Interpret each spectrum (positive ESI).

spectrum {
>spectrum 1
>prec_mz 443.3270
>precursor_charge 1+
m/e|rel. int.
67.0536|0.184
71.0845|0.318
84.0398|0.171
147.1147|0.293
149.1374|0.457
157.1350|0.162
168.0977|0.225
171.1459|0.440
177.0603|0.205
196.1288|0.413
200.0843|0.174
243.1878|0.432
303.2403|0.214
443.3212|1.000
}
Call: Low-mass fragments fit 71.0845 C5H11+. RT = 4.1 min

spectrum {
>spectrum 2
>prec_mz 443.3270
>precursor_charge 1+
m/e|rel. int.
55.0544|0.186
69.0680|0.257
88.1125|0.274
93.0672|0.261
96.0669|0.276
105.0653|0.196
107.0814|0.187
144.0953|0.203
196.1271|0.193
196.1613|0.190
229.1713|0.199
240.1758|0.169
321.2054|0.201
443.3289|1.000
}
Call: Low-mass fragments fit 88.1125 C5H14N+, 55.0544 C4H7+. RT = 4.1 min

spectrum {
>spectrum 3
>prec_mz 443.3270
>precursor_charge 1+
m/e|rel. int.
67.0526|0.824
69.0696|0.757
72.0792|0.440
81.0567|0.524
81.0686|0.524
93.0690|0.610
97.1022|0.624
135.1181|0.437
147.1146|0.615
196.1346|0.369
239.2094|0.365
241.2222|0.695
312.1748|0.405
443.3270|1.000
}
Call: Low-mass fragments fit 135.1181 C10H15+, 97.1022 C7H13+, 72.0792 C4H10N+, 69.0696 C5H9+. RT = 4.1 min

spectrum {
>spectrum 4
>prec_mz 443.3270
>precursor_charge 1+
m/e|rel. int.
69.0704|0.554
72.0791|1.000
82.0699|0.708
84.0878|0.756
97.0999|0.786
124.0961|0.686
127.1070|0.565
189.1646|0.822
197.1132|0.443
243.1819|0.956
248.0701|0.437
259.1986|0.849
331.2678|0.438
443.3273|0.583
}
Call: Low-mass fragments fit 97.0999 C7H13+, 69.0704 C5H9+. RT = 4.1 min

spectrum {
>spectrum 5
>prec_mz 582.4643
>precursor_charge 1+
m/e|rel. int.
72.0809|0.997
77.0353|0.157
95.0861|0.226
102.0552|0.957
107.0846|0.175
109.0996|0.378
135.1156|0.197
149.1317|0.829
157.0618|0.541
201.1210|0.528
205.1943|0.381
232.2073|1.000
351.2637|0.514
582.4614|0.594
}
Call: Low-mass fragments fit 102.0552 C4H8NO2+, 95.0861 C7H11+, 72.0809 C4H10N+. RT = 4.2 min

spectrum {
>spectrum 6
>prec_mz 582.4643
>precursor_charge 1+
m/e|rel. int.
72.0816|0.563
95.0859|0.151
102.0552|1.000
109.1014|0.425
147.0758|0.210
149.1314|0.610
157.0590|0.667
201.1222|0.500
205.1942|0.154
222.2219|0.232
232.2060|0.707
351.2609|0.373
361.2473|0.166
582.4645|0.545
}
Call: Low-mass fragments fit 109.1014 C8H13+, 102.0552 C4H8NO2+, 95.0859 C7H11+, 72.0816 C4H10N+. RT = 4.2 min

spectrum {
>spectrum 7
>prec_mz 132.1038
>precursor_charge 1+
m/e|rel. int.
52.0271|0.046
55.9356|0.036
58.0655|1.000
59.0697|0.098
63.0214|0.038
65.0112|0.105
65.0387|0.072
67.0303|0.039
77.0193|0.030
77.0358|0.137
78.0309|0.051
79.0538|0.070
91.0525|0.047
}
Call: Low-mass fragments fit 58.0655 C3H8N+. RT = 4.2 min

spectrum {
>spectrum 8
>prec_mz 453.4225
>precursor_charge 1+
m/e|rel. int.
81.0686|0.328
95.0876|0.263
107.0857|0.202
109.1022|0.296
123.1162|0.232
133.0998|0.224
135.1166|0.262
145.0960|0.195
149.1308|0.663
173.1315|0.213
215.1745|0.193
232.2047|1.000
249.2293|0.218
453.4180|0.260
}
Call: Low-mass fragments fit 145.0960 C6H13N2O2+, 135.1166 C10H15+, 109.1022 C8H13+, 107.0857 C8H11+. RT = 4.2 min

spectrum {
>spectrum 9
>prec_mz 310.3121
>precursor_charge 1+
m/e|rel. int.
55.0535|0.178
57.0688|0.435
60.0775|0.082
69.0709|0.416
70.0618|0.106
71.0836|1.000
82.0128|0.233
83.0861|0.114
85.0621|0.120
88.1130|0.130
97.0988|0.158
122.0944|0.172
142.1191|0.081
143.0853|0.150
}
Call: Tentative composition C20H40NO+. Much of the strong signal is not assigned to this ion. RT = 4.2 min

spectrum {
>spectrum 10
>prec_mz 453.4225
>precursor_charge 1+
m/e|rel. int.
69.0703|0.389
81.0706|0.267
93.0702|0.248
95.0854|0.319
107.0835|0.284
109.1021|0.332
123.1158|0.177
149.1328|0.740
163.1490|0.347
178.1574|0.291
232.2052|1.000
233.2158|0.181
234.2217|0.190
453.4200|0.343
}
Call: Low-mass fragments fit 163.1490 C12H19+, 149.1328 C11H17+, 109.1021 C8H13+, 95.0854 C7H11+, 93.0702 C7H9+, 81.0706 C6H9+, 69.0703 C5H9+. RT = 4.2 min

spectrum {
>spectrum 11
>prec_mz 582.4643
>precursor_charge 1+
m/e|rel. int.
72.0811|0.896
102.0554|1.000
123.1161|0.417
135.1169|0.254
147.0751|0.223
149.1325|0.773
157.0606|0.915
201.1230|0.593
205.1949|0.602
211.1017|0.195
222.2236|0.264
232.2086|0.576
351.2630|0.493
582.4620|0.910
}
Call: Low-mass fragments fit 149.1325 C11H17+, 147.0751 C5H11N2O3+, 135.1169 C10H15+, 102.0554 C4H8NO2+, 72.0811 C4H10N+. RT = 4.2 min

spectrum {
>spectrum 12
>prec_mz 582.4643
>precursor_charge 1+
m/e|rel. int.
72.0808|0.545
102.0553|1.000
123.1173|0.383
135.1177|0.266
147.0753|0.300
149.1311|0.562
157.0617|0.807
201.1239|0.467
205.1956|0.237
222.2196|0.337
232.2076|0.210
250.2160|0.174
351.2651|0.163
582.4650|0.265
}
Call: Low-mass fragments fit 147.0753 C5H11N2O3+, 135.1177 C10H15+, 123.1173 C9H15+, 102.0553 C4H8NO2+, 72.0808 C4H10N+. RT = 4.2 min

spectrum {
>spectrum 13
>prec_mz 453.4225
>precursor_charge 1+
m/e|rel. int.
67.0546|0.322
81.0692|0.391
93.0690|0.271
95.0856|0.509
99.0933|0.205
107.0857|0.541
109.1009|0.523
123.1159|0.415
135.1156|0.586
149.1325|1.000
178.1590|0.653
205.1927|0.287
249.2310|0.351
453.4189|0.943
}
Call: Low-mass fragments fit 149.1325 C11H17+, 107.0857 C8H11+, 95.0856 C7H11+, 67.0546 C5H7+. RT = 4.3 min

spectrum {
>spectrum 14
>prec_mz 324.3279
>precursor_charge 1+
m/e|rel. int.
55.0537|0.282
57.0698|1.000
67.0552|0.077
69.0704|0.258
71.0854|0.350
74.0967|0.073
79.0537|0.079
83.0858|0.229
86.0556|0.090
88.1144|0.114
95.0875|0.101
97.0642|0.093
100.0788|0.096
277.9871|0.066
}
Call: Tentative composition C21H42NO+. RT = 4.3 min.
Annotated peaks: 55.0537 C4H7+; 57.0698 C4H9+; 67.0552 C5H7+; 69.0704 C5H9+; 71.0854 C5H11+; 74.0967 C4H12N+; 79.0537 C6H7+; 83.0858 C6H11+; 97.0642 C6H9O+

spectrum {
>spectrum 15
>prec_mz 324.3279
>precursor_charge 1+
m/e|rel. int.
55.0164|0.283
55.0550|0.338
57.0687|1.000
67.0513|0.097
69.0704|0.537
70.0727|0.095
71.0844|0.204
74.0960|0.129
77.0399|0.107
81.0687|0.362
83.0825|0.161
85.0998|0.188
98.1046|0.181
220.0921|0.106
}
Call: Likely formula C21H41NO ([M+H]+, ion C21H42NO+). A better scan would help confirm this. RT = 4.3 min.
Annotated peaks: 55.0164 C3H3O+; 55.0550 C4H7+; 57.0687 C4H9+; 69.0704 C5H9+; 71.0844 C5H11+; 74.0960 C4H12N+; 77.0399 C6H5+; 81.0687 C6H9+; 85.0998 C6H13+

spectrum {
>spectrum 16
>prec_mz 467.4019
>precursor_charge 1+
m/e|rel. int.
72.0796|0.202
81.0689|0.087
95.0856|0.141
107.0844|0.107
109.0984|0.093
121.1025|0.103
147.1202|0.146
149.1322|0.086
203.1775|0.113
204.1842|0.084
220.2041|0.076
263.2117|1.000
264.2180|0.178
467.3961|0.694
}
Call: Low-mass fragments fit 149.1322 C11H17+, 121.1025 C9H13+, 95.0856 C7H11+, 72.0796 C4H10N+. RT = 4.3 min

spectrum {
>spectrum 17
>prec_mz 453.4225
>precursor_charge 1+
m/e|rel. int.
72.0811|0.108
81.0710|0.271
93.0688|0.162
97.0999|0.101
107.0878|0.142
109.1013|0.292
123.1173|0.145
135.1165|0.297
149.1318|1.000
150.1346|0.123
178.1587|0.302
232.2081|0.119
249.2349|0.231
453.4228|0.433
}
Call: Low-mass fragments fit 123.1173 C9H15+, 109.1013 C8H13+, 97.0999 C7H13+, 81.0710 C6H9+, 72.0811 C4H10N+. RT = 4.3 min

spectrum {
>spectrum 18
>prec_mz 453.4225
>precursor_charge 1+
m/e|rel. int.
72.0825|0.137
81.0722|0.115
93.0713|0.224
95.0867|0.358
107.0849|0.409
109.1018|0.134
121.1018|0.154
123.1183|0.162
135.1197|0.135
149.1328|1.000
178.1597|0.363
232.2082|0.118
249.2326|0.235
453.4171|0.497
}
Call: Low-mass fragments fit 149.1328 C11H17+, 121.1018 C9H13+, 109.1018 C8H13+, 95.0867 C7H11+, 93.0713 C7H9+. RT = 4.3 min

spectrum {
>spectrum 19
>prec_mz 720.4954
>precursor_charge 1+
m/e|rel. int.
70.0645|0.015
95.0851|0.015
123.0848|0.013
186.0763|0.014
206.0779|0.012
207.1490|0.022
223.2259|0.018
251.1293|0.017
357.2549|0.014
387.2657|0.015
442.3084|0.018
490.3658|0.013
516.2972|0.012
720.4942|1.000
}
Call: Low-mass fragments fit 70.0645 C4H8N+. Possible markers: 70.0645 (proline immonium). RT = 4.5 min

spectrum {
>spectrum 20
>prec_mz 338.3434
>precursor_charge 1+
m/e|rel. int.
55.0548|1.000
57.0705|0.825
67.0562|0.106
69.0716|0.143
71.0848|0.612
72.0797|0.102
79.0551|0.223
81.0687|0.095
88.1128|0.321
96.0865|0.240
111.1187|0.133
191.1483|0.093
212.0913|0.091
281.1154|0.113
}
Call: Tentative composition C22H44NO+. RT = 4.5 min.
Annotated peaks: 55.0548 C4H7+; 57.0705 C4H9+; 71.0848 C5H11+; 72.0797 C4H10N+; 79.0551 C6H7+; 81.0687 C6H9+; 88.1128 C5H14N+

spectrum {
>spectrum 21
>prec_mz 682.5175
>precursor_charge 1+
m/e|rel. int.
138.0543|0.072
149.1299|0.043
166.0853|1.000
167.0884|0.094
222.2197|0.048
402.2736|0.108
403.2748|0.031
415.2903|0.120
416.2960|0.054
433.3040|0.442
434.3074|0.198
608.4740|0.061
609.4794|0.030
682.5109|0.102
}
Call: Tentative composition C41H68N3O5+. A better scan would help confirm this. RT = 4.6 min.
Annotated peaks: 138.0543 C7H8NO2+; 166.0853 C9H12NO2+; 222.2197 C15H28N+; 402.2736 C23H36N3O3+; 433.3040 C25H41N2O4+; 608.4740 C38H62N3O3+ loss of C3H6O2; 682.5109 C41H68N3O5+ precursor

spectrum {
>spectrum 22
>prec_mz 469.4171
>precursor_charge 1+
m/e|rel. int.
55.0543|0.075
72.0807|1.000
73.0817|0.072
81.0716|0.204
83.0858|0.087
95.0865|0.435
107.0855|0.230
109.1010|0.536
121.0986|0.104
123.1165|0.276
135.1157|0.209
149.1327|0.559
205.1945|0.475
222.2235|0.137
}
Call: Formula candidates: C31H53N2O+ (score 0.11, explains 73%). Low-mass fragments fit 149.1327 C11H17+, 109.1010 C8H13+, 107.0855 C8H11+, 95.0865 C7H11+, 83.0858 C6H11+, 72.0807 C4H10N+, 55.0543 C4H7+. RT = 4.6 min

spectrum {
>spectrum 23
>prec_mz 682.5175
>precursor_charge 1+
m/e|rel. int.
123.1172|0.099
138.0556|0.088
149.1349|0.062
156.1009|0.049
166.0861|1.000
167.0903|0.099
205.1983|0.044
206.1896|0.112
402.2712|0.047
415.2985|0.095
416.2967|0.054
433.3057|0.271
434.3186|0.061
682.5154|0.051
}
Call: Tentative composition C41H68N3O5+. A better scan would help confirm this. RT = 4.6 min.
Annotated peaks: 123.1172 C9H15+; 138.0556 C7H8NO2+; 156.1009 C8H14NO2+; 166.0861 C9H12NO2+; 206.1896 C14H24N+; 402.2712 C23H36N3O3+; 415.2985 C25H39N2O3+; 434.3186 C28H40N3O+; 682.5154 C41H68N3O5+ precursor

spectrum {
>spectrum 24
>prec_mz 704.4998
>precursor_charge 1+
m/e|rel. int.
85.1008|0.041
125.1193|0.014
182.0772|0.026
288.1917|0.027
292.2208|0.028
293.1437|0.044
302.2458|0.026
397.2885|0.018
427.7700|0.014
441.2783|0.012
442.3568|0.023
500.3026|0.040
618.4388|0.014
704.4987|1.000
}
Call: Formula candidates: C41H71NO6P+ (score 0.10, explains 88%). Low-mass fragments fit 85.1008 C6H13+. RT = 4.6 min

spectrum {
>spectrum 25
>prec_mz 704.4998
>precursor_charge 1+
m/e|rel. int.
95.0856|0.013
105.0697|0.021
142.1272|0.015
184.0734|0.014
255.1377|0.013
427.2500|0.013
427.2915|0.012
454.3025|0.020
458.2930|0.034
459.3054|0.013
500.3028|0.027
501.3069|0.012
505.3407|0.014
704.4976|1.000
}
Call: Formula candidates: C41H71NO6P+ (score 0.09, explains 86%). Low-mass fragments fit 105.0697 C8H9+, 95.0856 C7H11+. RT = 4.7 min

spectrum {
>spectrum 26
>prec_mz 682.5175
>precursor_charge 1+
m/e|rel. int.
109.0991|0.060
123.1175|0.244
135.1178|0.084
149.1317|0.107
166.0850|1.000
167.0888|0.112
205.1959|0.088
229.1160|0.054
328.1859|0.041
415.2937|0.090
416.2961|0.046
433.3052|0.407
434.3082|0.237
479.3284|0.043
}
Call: Tentative composition C41H68N3O5+. A better scan would help confirm this. RT = 4.7 min.
Annotated peaks: 123.1175 C9H15+; 135.1178 C10H15+; 149.1317 C11H17+; 166.0850 C9H12NO2+; 205.1959 C15H25+; 229.1160 C10H17N2O4+; 328.1859 C15H26N3O5+; 415.2937 C25H39N2O3+; 433.3052 C25H41N2O4+; 434.3082 C29H40NO2+; 479.3284 C30H43N2O3+

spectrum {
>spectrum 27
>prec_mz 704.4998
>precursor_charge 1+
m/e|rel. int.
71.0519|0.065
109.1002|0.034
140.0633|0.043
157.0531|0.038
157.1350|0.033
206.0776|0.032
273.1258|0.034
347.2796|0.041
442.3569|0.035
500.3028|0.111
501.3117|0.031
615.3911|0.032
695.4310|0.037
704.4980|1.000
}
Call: Tentative composition C41H67N3NaO5+. This ion alone may not settle the call. RT = 4.7 min.
Annotated peaks: 109.1002 C8H13+; 347.2796 C19H39O5+; 501.3117 C30H42N2NaO3+; 704.4980 C41H67N3NaO5+ precursor

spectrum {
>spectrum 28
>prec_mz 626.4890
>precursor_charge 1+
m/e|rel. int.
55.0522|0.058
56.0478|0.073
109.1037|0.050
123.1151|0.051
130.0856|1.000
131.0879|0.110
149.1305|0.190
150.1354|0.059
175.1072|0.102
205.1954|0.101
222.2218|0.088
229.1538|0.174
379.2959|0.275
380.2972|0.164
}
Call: Tentative composition C38H64N3O4+. RT = 4.8 min.
Annotated peaks: 130.0856 C6H12NO2+; 175.1072 C7H15N2O3+; 205.1954 C15H25+; 222.2218 C15H28N+; 229.1538 C11H21N2O3+; 380.2972 C26H38NO+

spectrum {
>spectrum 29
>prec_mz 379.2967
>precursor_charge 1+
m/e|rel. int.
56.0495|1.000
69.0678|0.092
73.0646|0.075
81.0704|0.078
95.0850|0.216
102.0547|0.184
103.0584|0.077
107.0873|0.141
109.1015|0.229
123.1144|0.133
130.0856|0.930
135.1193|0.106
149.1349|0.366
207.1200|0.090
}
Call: Tentative composition C22H39N2O3+. RT = 4.8 min.
Annotated peaks: 56.0495 C3H6N+; 73.0646 C4H9O+; 81.0704 C6H9+; 95.0850 C7H11+; 102.0547 C4H8NO2+; 109.1015 C8H13+; 130.0856 C6H12NO2+

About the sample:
Organism listed for the study: Marine sponges, algae and tunicates
Study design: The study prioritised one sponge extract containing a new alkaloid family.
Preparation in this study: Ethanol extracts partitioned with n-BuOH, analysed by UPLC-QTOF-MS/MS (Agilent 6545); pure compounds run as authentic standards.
Sample metadata: method: UPLC-QTOF MS/MS, Agilent 6545; material: marine sponge n-BuOH extract; extract: n-BuOH partition of EtOH extract
Title: Marine Specimens Lab
